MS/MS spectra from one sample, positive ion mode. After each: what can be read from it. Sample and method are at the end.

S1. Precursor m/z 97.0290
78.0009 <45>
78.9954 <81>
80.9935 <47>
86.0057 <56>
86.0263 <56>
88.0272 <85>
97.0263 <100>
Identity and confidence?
Ion formula probably C5H5O2+. This scan alone may not settle the call. Eluted at 10.0 min.

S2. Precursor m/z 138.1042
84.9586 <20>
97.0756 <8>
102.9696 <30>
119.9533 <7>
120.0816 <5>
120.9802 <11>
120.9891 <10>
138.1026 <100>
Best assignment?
Likely formula C7H11N3 ([M+H]+, ion C7H12N3+). Eluted at 10.0 min.

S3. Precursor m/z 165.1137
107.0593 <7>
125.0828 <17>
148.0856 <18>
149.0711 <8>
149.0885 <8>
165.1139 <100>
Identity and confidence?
Likely formula C8H12N4 ([M+H]+, ion C8H13N4+). Estimated probability 0.88. Eluted at 9.9 min.
Assigned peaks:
  107.0593 = C6H7N2+ (C2H6N2 lost)
  125.0828 = C5H9N4+ (C3H4 lost)
  148.0856 = C8H10N3+ (NH3 lost)
  165.1139 = C8H13N4+ precursor
Ranked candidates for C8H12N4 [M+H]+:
  cyclooctane-1,3,5,7-tetraimine, N=C1CC(=N)CC(=N)CC(=N)C1, p=0.15
  N'-(4-hydrazinylphenyl)ethanimidamide, CC(N)=Nc1ccc(NN)cc1, p=0.07
  C=Nc1nc(C)[nH]c1N=C(C)C, p=0.05
  something else, p=0.73

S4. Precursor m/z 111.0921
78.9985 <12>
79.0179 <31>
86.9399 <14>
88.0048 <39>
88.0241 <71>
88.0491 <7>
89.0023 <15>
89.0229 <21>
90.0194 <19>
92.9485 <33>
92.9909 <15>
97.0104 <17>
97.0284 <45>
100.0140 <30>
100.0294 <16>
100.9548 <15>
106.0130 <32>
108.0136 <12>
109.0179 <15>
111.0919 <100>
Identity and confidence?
Ion formula probably C6H11N2+. Much of the strong signal is not assigned to this ion. Eluted at 10.0 min.

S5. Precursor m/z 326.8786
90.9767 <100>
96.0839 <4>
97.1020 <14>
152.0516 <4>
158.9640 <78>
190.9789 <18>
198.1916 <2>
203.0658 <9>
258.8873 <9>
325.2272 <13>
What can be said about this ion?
Probably not a sample metabolite as such: salt cluster ion, C2H6O6Cl2Na4K+. This scan alone may not settle the call. Estimated probability 0.94. Eluted at 9.6 min.

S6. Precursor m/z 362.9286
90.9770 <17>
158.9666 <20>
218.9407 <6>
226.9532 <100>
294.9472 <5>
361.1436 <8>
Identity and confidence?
Likely inorganic or metal-containing ion. Estimated probability 0.80. Eluted at 9.8 min.

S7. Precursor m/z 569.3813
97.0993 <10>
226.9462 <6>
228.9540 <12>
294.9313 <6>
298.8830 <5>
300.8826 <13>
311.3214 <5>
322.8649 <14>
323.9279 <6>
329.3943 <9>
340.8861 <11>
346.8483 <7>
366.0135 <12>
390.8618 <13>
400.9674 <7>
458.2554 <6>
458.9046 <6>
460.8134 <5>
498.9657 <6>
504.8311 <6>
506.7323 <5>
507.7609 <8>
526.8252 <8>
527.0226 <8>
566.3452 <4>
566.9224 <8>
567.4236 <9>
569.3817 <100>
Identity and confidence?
Ion formula C33H54NaO6+; adduct and structure open. Another ion of the same compound would help confirm this. Eluted at 9.7 min.

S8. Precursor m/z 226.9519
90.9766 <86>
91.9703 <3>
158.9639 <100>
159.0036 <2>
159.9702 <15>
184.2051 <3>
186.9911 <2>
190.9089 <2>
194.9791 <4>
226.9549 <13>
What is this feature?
Probably not a sample metabolite as such: salt cluster ion, C3HO4F3Na3+. This scan alone may not settle the call. Estimated probability 0.95. Eluted at 9.6 min.

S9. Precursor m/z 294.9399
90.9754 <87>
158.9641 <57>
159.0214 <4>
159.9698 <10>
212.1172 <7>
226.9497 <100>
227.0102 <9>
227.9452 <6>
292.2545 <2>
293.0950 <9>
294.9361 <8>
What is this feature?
Probably not a sample metabolite as such: salt cluster ion, C4O4F6Na3+. Estimated probability 0.97. Eluted at 9.6 min.

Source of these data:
Organism or sample type: Homo sapiens
MS platform: maXis
Run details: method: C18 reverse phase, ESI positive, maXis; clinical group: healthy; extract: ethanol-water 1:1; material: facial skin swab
Title: Shiseido skin samples
Tags: skin, beauty products
MassIVE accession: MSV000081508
